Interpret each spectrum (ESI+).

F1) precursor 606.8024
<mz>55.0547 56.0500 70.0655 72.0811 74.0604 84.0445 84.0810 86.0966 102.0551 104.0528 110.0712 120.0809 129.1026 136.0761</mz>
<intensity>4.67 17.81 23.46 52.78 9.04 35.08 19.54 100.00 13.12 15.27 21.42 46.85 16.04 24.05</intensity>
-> Small ions: 136.0761 C8H10NO+, 120.0809 C8H10N+, 110.0712 C5H8N3+, 102.0551 C4H8NO2+, 86.0966 C5H12N+, 84.0810 C5H10N+, 84.0445 C4H6NO+, 74.0604 C3H8NO+, 72.0811 C4H10N+, 70.0655 C4H8N+, 56.0500 C3H6N+. No formula scored well. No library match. Elutes at 5.1 min.

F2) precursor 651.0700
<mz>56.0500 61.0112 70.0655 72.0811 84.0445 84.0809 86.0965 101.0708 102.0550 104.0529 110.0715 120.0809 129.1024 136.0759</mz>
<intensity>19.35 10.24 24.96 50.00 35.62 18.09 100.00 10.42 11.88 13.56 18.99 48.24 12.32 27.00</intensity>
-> Small ions: 136.0759 C8H10NO+, 120.0809 C8H10N+, 110.0715 C5H8N3+, 102.0550 C4H8NO2+, 101.0708 C4H9N2O+, 86.0965 C5H12N+, 84.0809 C5H10N+, 84.0445 C4H6NO+, 72.0811 C4H10N+, 70.0655 C4H8N+, 56.0500 C3H6N+. No formula scored well. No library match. Elutes at 5.6 min.

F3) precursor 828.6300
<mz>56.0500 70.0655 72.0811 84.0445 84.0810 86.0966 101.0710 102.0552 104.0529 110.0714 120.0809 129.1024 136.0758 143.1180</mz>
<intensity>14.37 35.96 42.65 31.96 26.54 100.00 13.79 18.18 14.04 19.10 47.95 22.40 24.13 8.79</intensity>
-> Small ions: 143.1180 C7H15N2O+, 136.0758 C8H10NO+, 120.0809 C8H10N+, 110.0714 C5H8N3+, 102.0552 C4H8NO2+, 101.0710 C4H9N2O+, 86.0966 C5H12N+, 84.0810 C5H10N+, 84.0445 C4H6NO+, 72.0811 C4H10N+, 70.0655 C4H8N+, 56.0500 C3H6N+. No formula scored well. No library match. Elutes at 5.5 min.

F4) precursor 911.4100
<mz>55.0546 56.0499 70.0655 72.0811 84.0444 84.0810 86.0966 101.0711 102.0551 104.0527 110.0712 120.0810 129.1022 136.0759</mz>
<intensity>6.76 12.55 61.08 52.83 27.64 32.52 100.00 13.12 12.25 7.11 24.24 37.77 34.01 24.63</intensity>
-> Small ions: 136.0759 C8H10NO+, 120.0810 C8H10N+, 110.0712 C5H8N3+, 102.0551 C4H8NO2+, 101.0711 C4H9N2O+, 86.0966 C5H12N+, 84.0810 C5H10N+, 84.0444 C4H6NO+, 72.0811 C4H10N+, 70.0655 C4H8N+, 56.0499 C3H6N+, 55.0546 C4H7+. No formula scored well. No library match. Elutes at 5.7 min.

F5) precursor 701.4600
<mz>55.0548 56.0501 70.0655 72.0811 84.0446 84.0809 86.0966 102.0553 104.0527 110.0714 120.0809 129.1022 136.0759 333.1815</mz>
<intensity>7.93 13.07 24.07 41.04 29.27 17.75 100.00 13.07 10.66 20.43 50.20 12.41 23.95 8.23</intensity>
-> Small ions: 136.0759 C8H10NO+, 120.0809 C8H10N+, 110.0714 C5H8N3+, 102.0553 C4H8NO2+, 86.0966 C5H12N+, 84.0809 C5H10N+, 84.0446 C4H6NO+, 72.0811 C4H10N+, 70.0655 C4H8N+, 56.0501 C3H6N+, 55.0548 C4H7+. Tentative formulas, best first: C37H61N6O7+ (93% of fragment height). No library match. Elutes at 5.5 min.

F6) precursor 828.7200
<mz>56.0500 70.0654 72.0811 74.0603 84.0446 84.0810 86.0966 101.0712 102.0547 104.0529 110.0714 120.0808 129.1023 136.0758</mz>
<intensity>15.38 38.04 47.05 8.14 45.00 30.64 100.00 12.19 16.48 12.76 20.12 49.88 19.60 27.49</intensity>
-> Small ions: 136.0758 C8H10NO+, 120.0808 C8H10N+, 110.0714 C5H8N3+, 102.0547 C4H8NO2+, 101.0712 C4H9N2O+, 86.0966 C5H12N+, 84.0810 C5H10N+, 84.0446 C4H6NO+, 74.0603 C3H8NO+, 72.0811 C4H10N+, 70.0654 C4H8N+, 56.0500 C3H6N+. No formula scored well. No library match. Elutes at 5.5 min.

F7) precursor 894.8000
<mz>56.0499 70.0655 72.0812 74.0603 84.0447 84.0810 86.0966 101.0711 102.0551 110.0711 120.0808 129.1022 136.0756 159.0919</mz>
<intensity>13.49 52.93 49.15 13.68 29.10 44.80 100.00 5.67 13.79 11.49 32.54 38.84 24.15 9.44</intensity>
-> Small ions: 159.0919 C10H11N2+, 136.0756 C8H10NO+, 120.0808 C8H10N+, 110.0711 C5H8N3+, 102.0551 C4H8NO2+, 101.0711 C4H9N2O+, 86.0966 C5H12N+, 84.0810 C5H10N+, 84.0447 C4H6NO+, 74.0603 C3H8NO+, 72.0812 C4H10N+, 70.0655 C4H8N+, 56.0499 C3H6N+. No formula scored well. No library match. Elutes at 5.4 min.

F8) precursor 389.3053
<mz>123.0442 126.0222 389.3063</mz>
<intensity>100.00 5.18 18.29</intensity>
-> Tentative composition C25H41O3+. (p = 0.72). Elutes at 7.4 min.
Peaks: 389.3063: precursor; 123.0442: C7H7O2+

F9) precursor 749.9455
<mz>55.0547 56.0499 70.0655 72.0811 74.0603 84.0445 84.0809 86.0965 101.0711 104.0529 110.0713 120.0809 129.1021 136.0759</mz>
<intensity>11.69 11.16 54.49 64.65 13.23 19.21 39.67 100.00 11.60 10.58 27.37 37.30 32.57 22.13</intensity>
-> Small ions: 136.0759 C8H10NO+, 120.0809 C8H10N+, 110.0713 C5H8N3+, 101.0711 C4H9N2O+, 86.0965 C5H12N+, 84.0809 C5H10N+, 84.0445 C4H6NO+, 74.0603 C3H8NO+, 72.0811 C4H10N+, 70.0655 C4H8N+, 56.0499 C3H6N+, 55.0547 C4H7+. No formula scored well. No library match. Elutes at 5.1 min.

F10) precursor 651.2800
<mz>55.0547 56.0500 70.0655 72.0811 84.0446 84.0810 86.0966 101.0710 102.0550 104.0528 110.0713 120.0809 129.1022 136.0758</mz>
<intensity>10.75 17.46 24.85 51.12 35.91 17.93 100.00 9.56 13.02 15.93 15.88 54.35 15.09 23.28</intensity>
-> Small ions: 136.0758 C8H10NO+, 120.0809 C8H10N+, 110.0713 C5H8N3+, 102.0550 C4H8NO2+, 101.0710 C4H9N2O+, 86.0966 C5H12N+, 84.0810 C5H10N+, 84.0446 C4H6NO+, 72.0811 C4H10N+, 70.0655 C4H8N+, 56.0500 C3H6N+, 55.0547 C4H7+. No formula scored well. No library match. Elutes at 5.4 min.

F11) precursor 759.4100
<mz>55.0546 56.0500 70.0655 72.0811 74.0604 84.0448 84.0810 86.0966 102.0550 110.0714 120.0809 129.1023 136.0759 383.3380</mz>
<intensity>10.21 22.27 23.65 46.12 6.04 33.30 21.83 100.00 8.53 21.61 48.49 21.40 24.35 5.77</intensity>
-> Small ions: 136.0759 C8H10NO+, 120.0809 C8H10N+, 110.0714 C5H8N3+, 102.0550 C4H8NO2+, 86.0966 C5H12N+, 84.0810 C5H10N+, 84.0448 C4H6NO+, 74.0604 C3H8NO+, 72.0811 C4H10N+, 70.0655 C4H8N+, 56.0500 C3H6N+, 55.0546 C4H7+. No formula scored well. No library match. Elutes at 6.1 min.

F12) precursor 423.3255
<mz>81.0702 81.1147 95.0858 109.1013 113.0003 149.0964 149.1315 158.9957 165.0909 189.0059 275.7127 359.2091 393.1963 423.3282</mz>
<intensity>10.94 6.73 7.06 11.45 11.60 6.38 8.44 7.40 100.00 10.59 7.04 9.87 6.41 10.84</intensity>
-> Likely formula C29H42O2 ([M+H]+, ion C29H43O2+). (p = 0.76). Elutes at 8.8 min.
Peaks: 423.3282: precursor; 165.0909: C10H13O2+; 149.0964: C10H13O+; 109.1013: C8H13+; 95.0858: C7H11+; 81.0702: C6H9+
Possible structures (probability): 0.30 CC(C)=CCCC(C)=CC=CC(C)=CCCC1(C)CCc2c(C)c(O)c(C)c(C)c2O1 as [M+H]+; 0.17 Vatiquinone, CC(C)=CCCC(C)=CCCC(C)=CCCC(C)(O)CCC1=C(C)C(=O)C(C)=C(C)C1=O as [M+H-H2O]+; 0.53 not listed

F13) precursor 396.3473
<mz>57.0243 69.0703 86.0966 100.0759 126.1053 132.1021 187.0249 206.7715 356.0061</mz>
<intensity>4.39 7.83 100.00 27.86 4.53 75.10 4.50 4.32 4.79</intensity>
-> A weak lead: FA 18:1 amide of leucine, C24H45NO3, [M+H]+. (p = 0.66). Elutes at 8.3 min.
Peaks: 132.1021: C6H14NO2+; 100.0759: C5H10NO+; 86.0966: C5H12N+; 69.0703: C5H9+

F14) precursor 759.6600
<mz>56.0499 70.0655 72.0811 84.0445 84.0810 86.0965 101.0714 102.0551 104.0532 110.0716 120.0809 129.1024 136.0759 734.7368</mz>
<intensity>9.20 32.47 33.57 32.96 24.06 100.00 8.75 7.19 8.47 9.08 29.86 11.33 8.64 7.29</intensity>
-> Small ions: 136.0759 C8H10NO+, 120.0809 C8H10N+, 110.0716 C5H8N3+, 102.0551 C4H8NO2+, 101.0714 C4H9N2O+, 86.0965 C5H12N+, 84.0810 C5H10N+, 84.0445 C4H6NO+, 72.0811 C4H10N+, 70.0655 C4H8N+, 56.0499 C3H6N+. Tentative formulas, best first: C47H87N2O5+ (76% of fragment height). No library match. Elutes at 6.4 min.

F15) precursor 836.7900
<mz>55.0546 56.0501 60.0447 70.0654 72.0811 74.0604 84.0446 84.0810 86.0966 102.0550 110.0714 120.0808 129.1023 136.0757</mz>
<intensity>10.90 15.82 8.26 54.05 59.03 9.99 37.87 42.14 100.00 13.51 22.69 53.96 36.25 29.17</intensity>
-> Small ions: 136.0757 C8H10NO+, 120.0808 C8H10N+, 110.0714 C5H8N3+, 102.0550 C4H8NO2+, 86.0966 C5H12N+, 84.0810 C5H10N+, 84.0446 C4H6NO+, 74.0604 C3H8NO+, 72.0811 C4H10N+, 70.0654 C4H8N+, 60.0447 C2H6NO+, 56.0501 C3H6N+, 55.0546 C4H7+. No formula scored well. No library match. Elutes at 5.2 min.

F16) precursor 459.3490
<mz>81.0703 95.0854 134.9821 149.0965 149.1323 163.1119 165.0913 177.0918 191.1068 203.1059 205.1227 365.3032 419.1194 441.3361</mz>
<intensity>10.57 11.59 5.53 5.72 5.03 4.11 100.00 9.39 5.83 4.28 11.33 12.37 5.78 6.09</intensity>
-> Likely formula C29H46O4 ([M+H]+, ion C29H47O4+). Likely class: Prenol lipids. (p = 0.83). Elutes at 7.8 min.
Peaks: 441.3361: C29H45O3+; 205.1227: C13H17O2+; 203.1059: C13H15O2+; 191.1068: C12H15O2+; 177.0918: C11H13O2+; 165.0913: C10H13O2+; 163.1119: C11H15O+; 149.1323: C11H17+; 149.0965: C10H13O+; 95.0854: C7H11+; 81.0703: C6H9+
Possible structures for C29H46O4 [M+H]+ (probability): 0.09 CC(=CCCC(C)CCCC(C)CCCC1(C)CCc2c(C)c(O)c(C)c(C)c2O1)C(=O)O (in silico); 0.07 Cc1c(C)c2c(c(C=O)c1O)CCC(C)(C(=O)CCC(C)CCCC(C)CCCC(C)C)O2; 0.04 Cc1c(C)c2c(c(C)c1OCCCCC(=O)O)CCC(C)(C=CCC(C)CCCC(C)C)O2; 0.80 not listed

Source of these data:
Sample origin: Mus musculus
Mass spectrometer: Q Exactive
Sample: method: reverse phase C18, positive ESI, Q Exactive; extract: methanol-water (1:1); material: caecum
Data set: ABX 3D Mouse Plates 1-16
